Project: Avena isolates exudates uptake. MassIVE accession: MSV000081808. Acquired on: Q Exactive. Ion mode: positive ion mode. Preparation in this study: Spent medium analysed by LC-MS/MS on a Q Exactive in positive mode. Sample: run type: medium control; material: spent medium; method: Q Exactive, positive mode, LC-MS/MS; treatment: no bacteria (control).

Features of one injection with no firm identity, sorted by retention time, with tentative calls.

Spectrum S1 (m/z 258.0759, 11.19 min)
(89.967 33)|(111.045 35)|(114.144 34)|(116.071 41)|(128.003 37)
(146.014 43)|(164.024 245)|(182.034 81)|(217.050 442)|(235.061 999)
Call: Probably not a sample metabolite as such: calcium adduct ion, CaC8H16N3O4+.

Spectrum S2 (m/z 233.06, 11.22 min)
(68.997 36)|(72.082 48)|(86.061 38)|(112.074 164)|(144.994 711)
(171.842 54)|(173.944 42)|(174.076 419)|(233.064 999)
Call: Low-mass fragments fit 86.061 C4H8NO+, 72.082 C4H10N+.

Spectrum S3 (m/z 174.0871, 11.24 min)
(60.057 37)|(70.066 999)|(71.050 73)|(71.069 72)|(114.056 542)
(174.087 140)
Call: Low-mass fragments fit 114.056 C5H8NO2+, 71.050 C4H7O+, 70.066 C4H8N+.

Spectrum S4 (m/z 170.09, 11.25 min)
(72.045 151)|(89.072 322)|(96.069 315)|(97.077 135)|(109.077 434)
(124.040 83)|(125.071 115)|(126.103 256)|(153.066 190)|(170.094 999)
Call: Low-mass fragments fit 97.077 C5H9N2+, 89.072 C3H9N2O+, 72.045 C3H6NO+.

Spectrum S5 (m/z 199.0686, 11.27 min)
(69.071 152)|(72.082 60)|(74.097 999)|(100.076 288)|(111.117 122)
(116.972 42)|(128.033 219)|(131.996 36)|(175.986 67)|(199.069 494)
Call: Low-mass fragments fit 100.076 C5H10NO+, 74.097 C4H12N+, 72.082 C4H10N+.

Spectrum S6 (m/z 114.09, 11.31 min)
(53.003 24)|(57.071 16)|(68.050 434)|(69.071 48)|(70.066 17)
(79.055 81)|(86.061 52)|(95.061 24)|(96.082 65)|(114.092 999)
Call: Low-mass fragments fit 68.050 C4H6N+.

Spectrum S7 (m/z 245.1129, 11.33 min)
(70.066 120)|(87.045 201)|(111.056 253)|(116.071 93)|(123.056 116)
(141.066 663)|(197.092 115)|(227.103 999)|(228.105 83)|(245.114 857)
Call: Low-mass fragments fit 141.066 C6H9N2O2+, 116.071 C5H10NO2+, 111.056 C5H7N2O+, 87.045 C4H7O2+, 70.066 C4H8N+.

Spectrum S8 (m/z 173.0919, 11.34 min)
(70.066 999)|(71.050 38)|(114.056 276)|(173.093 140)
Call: Low-mass fragments fit 114.056 C5H8NO2+, 70.066 C4H8N+.

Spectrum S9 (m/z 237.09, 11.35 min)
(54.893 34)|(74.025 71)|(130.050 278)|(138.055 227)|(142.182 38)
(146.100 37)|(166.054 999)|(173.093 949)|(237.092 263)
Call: Low-mass fragments fit 173.093 C7H13N2O3+, 130.050 C5H8NO3+, 74.025 C2H4NO2+.

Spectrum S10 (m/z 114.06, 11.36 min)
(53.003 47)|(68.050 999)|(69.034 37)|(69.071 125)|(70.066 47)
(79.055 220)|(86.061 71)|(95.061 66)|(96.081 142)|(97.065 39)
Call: Unknown.

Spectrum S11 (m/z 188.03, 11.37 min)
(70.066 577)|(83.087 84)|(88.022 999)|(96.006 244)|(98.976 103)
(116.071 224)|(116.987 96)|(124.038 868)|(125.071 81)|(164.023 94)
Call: Not annotated.

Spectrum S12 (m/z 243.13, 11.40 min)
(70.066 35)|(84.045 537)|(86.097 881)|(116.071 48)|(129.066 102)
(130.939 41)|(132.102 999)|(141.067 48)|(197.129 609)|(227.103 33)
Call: Low-mass fragments fit 86.097 C5H12N+, 84.045 C4H6NO+.

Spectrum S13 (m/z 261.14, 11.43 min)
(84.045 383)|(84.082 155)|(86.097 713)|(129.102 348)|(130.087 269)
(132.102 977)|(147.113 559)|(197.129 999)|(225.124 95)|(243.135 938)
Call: Low-mass fragments fit 147.113 C6H15N2O2+, 86.097 C5H12N+, 84.082 C5H10N+, 84.045 C4H6NO+.

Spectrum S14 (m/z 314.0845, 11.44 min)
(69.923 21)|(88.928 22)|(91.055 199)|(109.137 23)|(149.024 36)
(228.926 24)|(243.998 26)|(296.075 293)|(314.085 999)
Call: Low-mass fragments fit 91.055 C7H7+.

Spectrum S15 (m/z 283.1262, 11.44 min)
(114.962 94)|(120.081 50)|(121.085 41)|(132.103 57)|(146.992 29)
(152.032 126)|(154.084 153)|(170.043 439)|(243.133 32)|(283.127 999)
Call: Low-mass fragments fit 132.103 C6H14NO2+, 120.081 C8H10N+.
